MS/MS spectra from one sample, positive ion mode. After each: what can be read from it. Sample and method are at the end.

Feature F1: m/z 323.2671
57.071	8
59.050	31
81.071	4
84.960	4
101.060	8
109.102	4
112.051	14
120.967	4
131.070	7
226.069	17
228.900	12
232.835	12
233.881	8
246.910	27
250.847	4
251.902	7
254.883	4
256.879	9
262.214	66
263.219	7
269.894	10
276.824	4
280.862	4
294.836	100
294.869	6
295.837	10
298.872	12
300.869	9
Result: Best ion formula, uncertain: C17H36N2NaO2+. Much of the strong signal is not assigned to this ion. Retention time: 626 s.

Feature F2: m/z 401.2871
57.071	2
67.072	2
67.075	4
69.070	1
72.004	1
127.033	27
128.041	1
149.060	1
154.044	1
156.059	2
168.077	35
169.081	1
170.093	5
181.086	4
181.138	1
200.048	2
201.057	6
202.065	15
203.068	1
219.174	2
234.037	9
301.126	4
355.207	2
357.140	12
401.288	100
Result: Small ions: 170.093 C7H12N3O2+, 168.077 C7H10N3O2+. Retention time: 635 s.

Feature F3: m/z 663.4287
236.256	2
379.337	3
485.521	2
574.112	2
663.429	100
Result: Best ion formula, uncertain: C32H64NaO12+. Another ion of the same compound would help confirm this. Retention time: 630 s.

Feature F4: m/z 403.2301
69.070	1	C5H9+
79.017	1	C3H4NaO+
111.117	1	C8H15+
129.018	1	C5H5O4+
157.013	1	C6H5O5+
168.077	4
181.086	2	C10H13O3+
185.082	1	C9H13O4+
219.175	2	C15H23O+ (C3H13NaO7 lost)
229.104	2
252.880	1
260.809	1
266.896	2
273.165	1
276.228	1
276.949	1
287.146	1	C12H24NaO6+ (C6H12O2 lost)
298.872	1
313.199	4	C15H30NaO5+ (C3H6O3 lost)
331.208	2
345.188	1	C15H30NaO7+ (C3H6O lost)
359.138	10
403.230	100	C18H36NaO8+ (precursor)
Result: Best ion formula, uncertain: C18H36NaO8+. The call may need more than this one scan. Retention time: 622 s.
Ranked candidates for C18H36O8 [M+Na]+: CCC(C)COCCOCCOCCOCCOCCOCCC(=O)O: 13%; CC(O)COC(C)COC(C)COC(C)COC(C)COCCC(=O)O: 8%; CCCCCOCCOCCOCCOCCOCCOCCC(=O)O: 5%; none of these: 74%

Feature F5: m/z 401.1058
57.071	3
69.070	5	C5H9+
71.086	3
81.071	3
85.102	2
89.060	2
111.044	3
111.117	10	C8H15+
112.119	3
114.025	3
127.033	65	C5H7N2S+
128.041	3
129.055	2
139.075	2
156.059	11	C6H10N3S+
168.077	100	C7H10N3O2+
170.092	14	C7H12N3O2+
181.086	5
200.049	4
201.057	15
202.065	37	C7H12N3O2S+ (C7H9N3O2S lost)
215.007	3
219.174	12	C13H21N3+•
234.037	22	C7H12N3O2S2+ (C7H9N3O2 lost)
301.127	11	C11H21N6S2+ (C3O4 lost)
357.141	48
386.804	3
401.102	57
Result: Best ion formula, uncertain: C14H21N6O4S2+. Retention time: 621 s.
Ranked candidates for C14H20N6O4S2 [M+H]+: ovothiol A disulfide, Cn1cnc(SSc2ncn(C)c2CC(N)C(=O)O)c1CC(N)C(=O)O: 45%; none of these: 55%

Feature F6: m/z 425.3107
57.034	8	C3H5O+
59.050	100	C3H7O+
101.060	13	C5H9O2+
115.076	3
117.091	22	C6H13O2+
266.249	4
Result: Likely PPG (7), CC(O)COC(C)COC(C)COC(C)COC(C)COC(C)COC(C)CO (C21H44O8, [M+H]+). Class: Organooxygen compounds. Retention time: 629 s.
Ranked candidates for C21H44O8 [M+H]+: PPG (7), CC(O)COC(C)COC(C)COC(C)COC(C)COC(C)COC(C)CO: 72%; none of these: 28%

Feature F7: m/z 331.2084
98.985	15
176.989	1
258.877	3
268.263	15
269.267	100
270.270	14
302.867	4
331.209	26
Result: Ion formula C15H32NaO6+; adduct and structure open. Another ion of the same compound would help confirm this. Much of the strong signal is not assigned to this ion. Retention time: 621 s.

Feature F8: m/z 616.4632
57.034	5	C3H5O+
59.050	100	C3H7O+
101.090	3
117.091	31	C6H13O2+
186.786	3
317.841	3
333.300	3
336.385	3
438.343	3
Result: [M+NH4]+ of C30H62O11; best candidate, uncertain: PPG (10), CC(O)COC(C)COC(C)COC(C)COC(C)COC(C)COC(C)COC(C)COC(C)COC(C)CO. Class: Organooxygen compounds. Retention time: 629 s.
Ranked candidates for C30H62O11 [M+NH4]+: PPG (10), CC(O)COC(C)COC(C)COC(C)COC(C)COC(C)COC(C)COC(C)COC(C)COC(C)CO: 57%; CC(O)COC(C)COC(C)COC(C)COC(C)COCC(C)OCC(C)OCC(C)OCC(C)OCC(C)O: 6%; none of these: 37%

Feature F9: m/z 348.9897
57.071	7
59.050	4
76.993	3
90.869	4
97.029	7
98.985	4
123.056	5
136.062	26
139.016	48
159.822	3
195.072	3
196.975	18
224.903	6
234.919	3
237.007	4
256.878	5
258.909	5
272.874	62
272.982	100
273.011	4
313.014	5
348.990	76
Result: [M+Na]+ of C9H18Cl3O4P; best candidate, uncertain: Tris(1-chloro-2-propyl)phosphate, CC(CCl)OP(=O)(OC(C)CCl)OC(C)CCl. Retention time: 620 s.

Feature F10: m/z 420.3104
57.071	9	C4H9+
60.082	29	C3H10N+
67.055	10	C5H7+
69.071	4
71.086	10	C5H11+
81.071	13	C6H9+
85.029	100	C4H5O2+
85.102	5	C6H13+
91.055	4
93.070	9	C7H9+
95.086	10	C7H11+
107.086	6	C8H11+
109.102	3
120.967	4
121.102	5	C9H13+
130.050	3
133.102	5	C10H13+
135.118	4
147.117	3
149.023	18	C8H5O3+
149.132	4	C11H17+
150.027	3
257.211	16
341.266	6
359.160	5
377.170	66
378.177	5
420.312	50	C25H42NO4+ (precursor)
Result: Ion formula C25H42NO4+; adduct and structure open. Retention time: 632 s.

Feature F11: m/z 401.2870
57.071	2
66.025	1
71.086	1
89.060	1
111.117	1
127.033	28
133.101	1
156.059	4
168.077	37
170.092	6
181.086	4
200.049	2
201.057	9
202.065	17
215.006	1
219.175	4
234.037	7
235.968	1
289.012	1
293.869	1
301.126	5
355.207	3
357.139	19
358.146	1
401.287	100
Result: Small ions: 170.092 C7H12N3O2+, 168.077 C7H10N3O2+. Retention time: 623 s.

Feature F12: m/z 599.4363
57.034	11	C3H5O+
59.050	100	C3H7O+
71.910	1
101.060	21	C5H9O2+
115.076	3
117.091	20	C6H13O2+
409.132	2
Result: Tentatively CC(O)COC(C)COC(C)COC(C)COC(C)COCC(C)OCC(C)OCC(C)OCC(C)OCC(C)O or a related isomer (C30H62O11, [M+H]+). Class: Organooxygen compounds. Retention time: 629 s.
Ranked candidates for C30H62O11 [M+H]+: PPG (10), CC(O)COC(C)COC(C)COC(C)COC(C)COC(C)COC(C)COC(C)COC(C)COC(C)CO: 30%; CC(O)COC(C)COC(C)COC(C)COC(C)COCC(C)OCC(C)OCC(C)OCC(C)OCC(C)O: 13%; none of these: 57%

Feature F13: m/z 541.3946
57.034	10	C3H5O+
59.050	100	C3H7O+
67.022	8
67.026	9
86.096	2
95.919	2
101.060	27	C5H9O2+
117.091	26	C6H13O2+
266.904	2
267.944	2
274.954	3
287.197	2
517.144	3
Result: Likely PPG (9), CC(O)COC(C)COC(C)COC(C)COC(C)COC(C)COC(C)COC(C)COC(C)CO (C27H56O10, [M+H]+). Class: Organooxygen compounds. Retention time: 620 s.
Ranked candidates for C27H56O10 [M+H]+: PPG (9), CC(O)COC(C)COC(C)COC(C)COC(C)COC(C)COC(C)COC(C)COC(C)CO: 70%; none of these: 30%

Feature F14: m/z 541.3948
57.034	9	C3H5O+
59.050	100	C3H7O+
75.998	2
101.060	19	C5H9O2+
115.076	2
117.091	26	C6H13O2+
160.034	2
273.897	2
Result: Likely PPG (9), CC(O)COC(C)COC(C)COC(C)COC(C)COC(C)COC(C)COC(C)COC(C)CO (C27H56O10, [M+H]+). Retention time: 632 s.
Ranked candidates for C27H56O10 [M+H]+: PPG (9), CC(O)COC(C)COC(C)COC(C)COC(C)COC(C)COC(C)COC(C)COC(C)CO: 71%; none of these: 29%

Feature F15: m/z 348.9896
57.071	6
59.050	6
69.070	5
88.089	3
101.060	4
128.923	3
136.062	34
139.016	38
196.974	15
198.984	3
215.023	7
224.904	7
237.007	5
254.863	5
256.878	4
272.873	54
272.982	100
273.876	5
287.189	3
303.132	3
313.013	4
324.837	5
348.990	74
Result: Ion formula C9H18Cl3NaO4P+; adduct and structure open. Retention time: 628 s.

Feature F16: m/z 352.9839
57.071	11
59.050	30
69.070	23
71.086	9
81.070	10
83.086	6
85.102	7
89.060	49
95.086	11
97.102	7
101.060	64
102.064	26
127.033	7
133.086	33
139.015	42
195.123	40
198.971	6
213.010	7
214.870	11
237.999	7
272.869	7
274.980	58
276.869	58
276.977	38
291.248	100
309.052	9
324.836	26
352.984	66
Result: Small ions: 101.060 C5H9O2+, 97.102 C7H13+, 95.086 C7H11+, 89.060 C4H9O2+, 85.102 C6H13+, 83.086 C6H11+, 81.070 C6H9+, 71.086 C5H11+, 69.070 C5H9+, 57.071 C4H9+. Retention time: 625 s.

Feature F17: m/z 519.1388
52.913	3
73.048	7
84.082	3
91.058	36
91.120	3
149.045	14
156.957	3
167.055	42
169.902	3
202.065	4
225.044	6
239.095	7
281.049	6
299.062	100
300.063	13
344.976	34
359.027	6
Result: Likely siloxane background ion. Retention time: 628 s.

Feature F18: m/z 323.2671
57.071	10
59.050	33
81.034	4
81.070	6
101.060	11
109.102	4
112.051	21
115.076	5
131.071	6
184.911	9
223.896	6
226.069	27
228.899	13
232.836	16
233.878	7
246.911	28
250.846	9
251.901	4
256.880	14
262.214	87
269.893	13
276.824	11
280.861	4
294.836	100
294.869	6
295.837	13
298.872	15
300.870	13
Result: Best ion formula, uncertain: C17H36N2NaO2+. Much of the strong signal is not assigned to this ion. Retention time: 632 s.

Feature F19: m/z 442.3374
52.902	1
54.985	1
57.034	8	C3H5O+
59.050	100	C3H7O+
60.053	2
81.070	3
89.060	3
98.985	3
115.075	2
117.091	42	C6H13O2+
133.086	2
139.016	3
175.133	7	C9H19O3+
220.877	2
221.965	2
260.910	2
336.810	2
416.767	2
Result: Likely PPG (7), CC(O)COC(C)COC(C)COC(C)COC(C)COC(C)COC(C)CO (C21H44O8, [M+NH4]+). Class: Organooxygen compounds. Retention time: 621 s.
Ranked candidates for C21H44O8 [M+NH4]+: PPG (7), CC(O)COC(C)COC(C)COC(C)COC(C)COC(C)COC(C)CO: 84%; CC(O)COCC(C)OCC(C)OCC(C)OCC(C)OCC(C)OCC(C)O: 3%; none of these: 13%

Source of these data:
Sample origin: Vulcanidas insolatus
Mass spectrometer: Q Exactive
Study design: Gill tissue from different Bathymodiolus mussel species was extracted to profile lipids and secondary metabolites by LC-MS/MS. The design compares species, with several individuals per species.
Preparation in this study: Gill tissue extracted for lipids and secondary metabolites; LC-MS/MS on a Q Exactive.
Sample metadata: material: gill tissue
Project: Bathymodiolus comp
Repository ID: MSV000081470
